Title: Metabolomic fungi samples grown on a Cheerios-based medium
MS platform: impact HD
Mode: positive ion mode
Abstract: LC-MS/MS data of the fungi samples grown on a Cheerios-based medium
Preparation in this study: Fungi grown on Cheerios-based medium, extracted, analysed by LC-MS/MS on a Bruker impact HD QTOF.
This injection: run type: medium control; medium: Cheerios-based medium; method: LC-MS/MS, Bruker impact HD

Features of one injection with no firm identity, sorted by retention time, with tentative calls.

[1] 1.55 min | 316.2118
81.0704   3 / 84.0802   5 [C5H10N+] / 85.0636   4 [C5H9O+] / 85.0839   3 / 99.0442   14 [C5H7O2+]
102.0913   6 [C5H12NO+] / 105.0323   5 [C7H5O+] / 115.0387   18 [C5H7O3+] / 123.0803   3 / 123.1189   4
126.0542   6 [C6H8NO2+] / 144.0645   8 [C6H10NO3+] / 149.0604   11 [C9H9O2+] / 159.0651   59 [C7H11O4+] / 160.0669   7
176.0917   23 [C7H14NO4+] / 177.0973   4 / 203.1147   3 / 216.1229   100 [C10H18NO4+] / 217.1263   12
260.1466   3 / 316.2122   35 [C16H30NO5+ precursor]
Annotation: [M+H]+ of C16H29NO5; best candidate, uncertain: COC(=O)CCC(=O)OCCN1C(C)(C)CC(O)CC1(C)C. Estimated probability 0.53.
Structure candidates for C16H29NO5 [M+H]+, most likely first: COC(=O)CCC(=O)OCCN1C(C)(C)CC(O)CC1(C)C (0.53); C=C(CC(=O)OC)OOCCN1C(C)(C)CC(O)CC1(C)C (0.06); COC(=O)CCC(=O)OCCN1C(C)(C)CCC(O)C1(C)C (0.03); other (0.38)

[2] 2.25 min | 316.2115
81.0708   12 [C6H9+] / 84.0806   4 [C5H10N+] / 87.0435   3 / 95.0822   3 / 102.0914   100 [C5H12NO+]
103.0940   7 / 105.0322   6 [C7H5O+] / 115.0376   10 [C5H7O3+] / 123.1166   41 [C9H15+] / 128.1069   16 [C7H14NO+]
149.0594   14 [C9H9O2+] / 184.1718   4 / 316.2143   25 [C16H30NO5+ precursor]
Annotation: C16H30NO5+; most likely C16H29NO5 as [M+H]+. No structure assigned. Likely class: Fatty Acyls. Estimated probability 0.90.
Structure candidates for C16H29NO5 [M+H]+, most likely first: COC(=O)CCC(=O)OCCN1C(C)(C)CC(O)CC1(C)C (0.11); CC1(C)CC(OC(=O)CCCC(=O)O)CC(C)(C)N1CCO (in silico) (0.03); COC(=O)CCC(=O)OC1CC(C)(C)N(CCO)C(C)(C)C1 (in silico) (0.03); other (0.83)

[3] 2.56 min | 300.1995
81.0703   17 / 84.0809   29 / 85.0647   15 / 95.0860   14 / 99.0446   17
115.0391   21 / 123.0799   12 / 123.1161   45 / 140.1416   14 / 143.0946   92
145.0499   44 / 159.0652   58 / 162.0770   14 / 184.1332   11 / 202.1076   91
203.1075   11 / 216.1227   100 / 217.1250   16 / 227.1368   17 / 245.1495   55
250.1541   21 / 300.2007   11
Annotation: Fragments with one fitting formula: 99.0446 C5H7O2+, 95.0860 C7H11+, 84.0809 C5H10N+, 81.0703 C6H9+. Commonly read as 84.0809 (lysine or pipecolate immonium), though other structures fit. Formula: undetermined. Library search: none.

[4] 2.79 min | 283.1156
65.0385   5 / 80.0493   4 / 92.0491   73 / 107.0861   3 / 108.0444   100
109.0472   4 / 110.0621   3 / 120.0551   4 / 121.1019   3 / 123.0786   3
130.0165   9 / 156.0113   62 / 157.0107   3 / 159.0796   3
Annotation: Tentative composition C14H19O6+. This ion alone may not settle the call. Much of the strong signal is not assigned to this ion.

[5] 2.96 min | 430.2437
81.0683   5 / 95.0493   3 / 95.0858   3 / 99.0448   4 [C5H7O2+] / 102.0913   10 [C5H12NO+]
115.0391   15 [C5H7O3+ (*C(=O)CCC(=O)OC)] / 123.1166   16 [C9H15+] / 124.1220   3 / 159.0647   39 [C7H11O4+ (*CCOC(=O)CCC(=O)OC)] / 176.0896   3
190.9951   2 / 216.0652   3 / 216.1227   100 [C10H18NO4+] / 217.1274   9 / 218.1374   3
229.0836   4 / 235.1291   3 / 242.1361   11 [C12H20NO4+] / 287.0929   3 / 329.1104   4
430.2470   10 [C21H36NO8+ precursor]
Annotation: Likely COC(=O)CCC(=O)OCCN1C(C)(C)CC(OC(=O)CCC(=O)OC)CC1(C)C (C21H35NO8, [M+H]+). Likely class: Carboxylic acids and derivatives. Estimated probability 0.77.
Structure candidates for C21H35NO8 [M+H]+, most likely first: COC(=O)CCC(=O)OCCN1C(C)(C)CC(OC(=O)CCC(=O)OC)CC1(C)C (0.77); other (0.23)

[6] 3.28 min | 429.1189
164.0474   4 / 181.0849   4 / 211.0765   5 [C14H11O2+] / 284.0681   14 / 285.0767   100 [C16H13O5+]
286.0795   18 / 287.0778   4 [C12H15O8+] / 296.0668   9 / 298.0856   4 / 299.1034   4
309.0758   16 [C18H13O5+] / 313.0679   5 [C17H13O6+] / 327.0885   70 / 328.0887   10 / 329.0906   4
344.0887   5 / 345.0974   22 [C18H17O7+ loss of C4H4O2] / 346.0942   6 / 369.0975   6 [C20H17O7+ loss of C2H4O2] / 385.1371   4
387.1096   49 [C20H19O8+ loss of C2H2O] / 388.1050   9
Annotation: Tentative composition C22H21O9+. Estimated probability 0.83.

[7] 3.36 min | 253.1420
67.0549   4 [C5H7+] / 91.0510   4 / 97.0652   5 [C6H9O+] / 98.0645   4 / 105.0698   3
107.0846   6 [C8H11+] / 109.1011   4 [C8H13+] / 111.0431   3 / 119.0843   4 [C9H11+] / 121.0619   4
121.1030   6 / 123.0792   11 / 131.0861   3 / 136.0829   3 / 137.0933   6
149.0955   7 [C10H13O+] / 152.0611   24 / 161.0952   3 / 165.0700   21 [C13H9+ loss of CH12O4] / 166.0772   12
167.0853   100 [C13H11+ loss of CH10O4] / 208.0789   5
Annotation: C14H21O4+; most likely C14H20O4 as [M+H]+. No structure assigned. A better scan would help confirm this. Estimated probability 0.78.

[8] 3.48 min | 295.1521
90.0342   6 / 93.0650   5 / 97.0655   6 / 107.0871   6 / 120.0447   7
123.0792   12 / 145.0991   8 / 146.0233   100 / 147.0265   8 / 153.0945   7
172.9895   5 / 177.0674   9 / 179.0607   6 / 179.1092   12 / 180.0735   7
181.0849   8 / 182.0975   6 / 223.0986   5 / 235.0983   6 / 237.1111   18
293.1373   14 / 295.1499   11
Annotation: Tentative composition C16H23O5+. A better scan would help confirm this. Much of the strong signal is not assigned to this ion.

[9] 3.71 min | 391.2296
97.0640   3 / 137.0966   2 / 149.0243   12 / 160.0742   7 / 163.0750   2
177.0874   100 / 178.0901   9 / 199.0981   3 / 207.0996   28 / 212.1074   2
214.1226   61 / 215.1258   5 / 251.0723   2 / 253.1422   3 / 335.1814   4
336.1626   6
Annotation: [M+H]+ of C15H30N6O6; best candidate, uncertain: Hexa(methoxymethyl)melamine, COCN(COC)c1nc(N(COC)COC)nc(N(COC)COC)n1. Likely class: Organonitrogen compounds. A better scan would help confirm this. Estimated probability 0.62.
Structure candidates for C15H30N6O6 [M+H]+, most likely first: Hexa(methoxymethyl)melamine, COCN(COC)c1nc(N(COC)COC)nc(N(COC)COC)n1 (0.62); other (0.38)

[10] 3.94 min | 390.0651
149.0228   10 [C8H5O3+] / 151.0395   10 [C8H7O3+] / 152.9988   12 [C7H5O2S+] / 180.9950   10 [C8H5O3S+] / 199.0069   11 [C8H7O4S+]
209.0442   99 [C10H9O5+] / 210.0470   8 / 219.0290   23 [C11H7O5+] / 229.0485   6 [C13H9O4+] / 237.0398   12 [C11H9O6+]
243.0659   24 [C14H11O4+] / 272.0660   7 / 275.0388   81 / 276.0405   20 / 277.0344   7 [C13H9O7+]
300.0655   10 / 303.0325   100 [C15H11O5S+ loss of C3H5NO2] / 304.0358   17 / 305.0356   7 / 331.0265   21 [C16H11O6S+ loss of C2H5NO]
358.0415   31 / 359.0448   10
Annotation: C18H16NO7S+; most likely C18H15NO7S as [M+H]+. No structure assigned. Estimated probability 0.77.

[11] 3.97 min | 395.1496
81.0693   20 [C6H9+] / 207.0814   16 [C15H11O+] / 219.0809   12 [C16H11O+] / 221.0593   24 [C15H9O2+] / 233.0952   13 [C17H13O+]
233.1329   24 [C18H17+] / 234.0685   26 / 235.0761   61 [C16H11O2+] / 237.0544   28 [C15H9O3+] / 246.1042   16
249.0547   16 [C16H9O3+] / 251.0703   18 [C16H11O3+] / 261.1282   32 [C19H17O+] / 263.0694   17 [C17H11O3+] / 274.0980   14
275.0696   12 [C18H11O3+] / 279.0674   19 / 289.1229   100 [C20H17O2+] / 290.1270   19 / 291.0660   15 [C18H11O4+]
317.1159   17 [C21H17O3+ loss of C2H6O3] / 347.1266   19 [C22H19O4+ loss of CH4O2]
Annotation: C23H23O6+; most likely C23H22O6 as [M+H]+. No structure assigned. Estimated probability 0.80.
Structure candidates for C23H22O6 [M+H]+, most likely first: CC(=O)OC1(c2cc(C(C)(C)C)ccc2CC(=O)O)C(=O)c2ccccc2C1=O (0.15); CC(=O)OC1(c2ccc(C(C)(C)C)cc2CC(=O)O)C(=O)c2ccccc2C1=O (0.14); CCC(C)c1ccc(CC(=O)O)c(C2(OC(C)=O)C(=O)c3ccccc3C2=O)c1 (0.12); other (0.59)

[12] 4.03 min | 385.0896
101.0612   6 / 113.0601   6 [C6H9O2+] / 121.0607   10 / 123.0418   27 / 123.0805   19
125.0210   6 [C4H6NaO3+] / 135.0789   7 / 137.0971   8 / 139.0724   9 [C6H12NaO2+] / 177.0888   7
181.0836   6 / 183.1003   6 [C10H15O3+] / 195.0973   11 / 253.1030   6 / 255.1234   8
294.0516   38 / 321.0388   6 / 322.0340   7 / 325.0681   100 [C16H14NaO6+ loss of C2H4O2] / 326.0724   25
327.0807   9 [C16H16NaO6+ loss of C2H2O2] / 385.0907   91 [C18H18NaO8+ precursor]
Annotation: [M+Na]+ of C18H18O8; best candidate, uncertain: methyl asterrate, COC(=O)c1cc(O)cc(OC)c1Oc1cc(C)cc(O)c1C(=O)OC. Likely class: Benzene and substituted derivatives. Estimated probability 0.55.
Structure candidates for C18H18O8 [M+Na]+, most likely first: methyl asterrate, COC(=O)c1cc(O)cc(OC)c1Oc1cc(C)cc(O)c1C(=O)OC (0.55); COC(=O)c1cc(O)c(C)cc1Oc1c(OC)cc(O)cc1C(=O)OC (0.05); COC(=O)c1ccc(OC)c(O)c1-c1c(C(=O)OC)ccc(OC)c1O (0.04); other (0.36)

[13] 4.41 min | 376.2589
115.0734   1 / 125.0695   2 [C6H9N2O+] / 126.0547   2 [C6H8NO2+] / 208.1441   5 [C11H18N3O+] / 209.1293   16 [C11H17N2O2+]
210.1317   3 / 218.1290   9 [C12H16N3O+] / 219.1163   2 / 274.1909   1 [C16H24N3O+] / 275.1760   10 [C16H23N2O2+ (*c1cc(NC(=O)C(C)(C)C)cc(NC(=O)C(C)(C)C)c1)]
276.1790   2 / 292.1602   1 / 292.2020   25 [C16H26N3O2+ (*Nc1cc(NC(=O)C(C)(C)C)cc(NC(=O)C(C)(C)C)c1)] / 293.1876   18 / 294.1901   2
295.1935   1 / 302.1880   28 / 303.1899   5 / 343.2258   1 / 358.2513   3
359.2592   1 / 376.2608   100 [C21H34N3O3+ precursor]
Annotation: Likely CC(C)(C)C(=O)Nc1cc(NC(=O)C(C)(C)C)cc(NC(=O)C(C)(C)C)c1 (C21H33N3O3, [M+H]+). Likely class: Benzene and substituted derivatives. Estimated probability 0.70.
Structure candidates for C21H33N3O3 [M+H]+, most likely first: CC(C)(C)C(=O)Nc1cc(NC(=O)C(C)(C)C)cc(NC(=O)C(C)(C)C)c1 (0.70); other (0.30)

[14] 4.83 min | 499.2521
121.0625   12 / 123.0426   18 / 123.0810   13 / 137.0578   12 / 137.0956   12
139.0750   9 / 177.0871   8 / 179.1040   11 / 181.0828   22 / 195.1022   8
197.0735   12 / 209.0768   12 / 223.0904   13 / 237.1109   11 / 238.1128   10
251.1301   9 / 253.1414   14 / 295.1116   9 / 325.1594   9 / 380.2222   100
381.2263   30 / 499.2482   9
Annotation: Formula: undetermined. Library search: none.

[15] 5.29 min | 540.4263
81.0696   3 / 102.0913   10 [C5H12NO+] / 121.0622   2 / 123.0413   4 / 123.0798   3
123.1172   19 [C9H15+] / 124.1193   3 / 181.0818   3 / 193.0824   3 / 237.1122   3
283.2630   38 [C18H35O2+] / 284.2675   11 / 293.1716   3 / 295.1488   3 / 300.2895   5 [C18H38NO2+]
340.3214   100 [C21H42NO2+] / 341.3253   25 / 342.3251   3 / 366.3397   5 / 367.3430   3
538.3174   4 / 540.4257   26 [C31H58NO6+ precursor]
Annotation: C31H58NO6+; most likely C31H57NO6 as [M+H]+. No structure assigned. Likely class: Fatty Acyls. Estimated probability 0.79.
Structure candidates for C31H57NO6 [M+H]+, most likely first: CCCCCCCCCCCCCCCC(=O)OCCN1C(C)(C)CC(OC(=O)CCC(=O)O)CC1(C)C (in silico) (0.23); other (0.77)
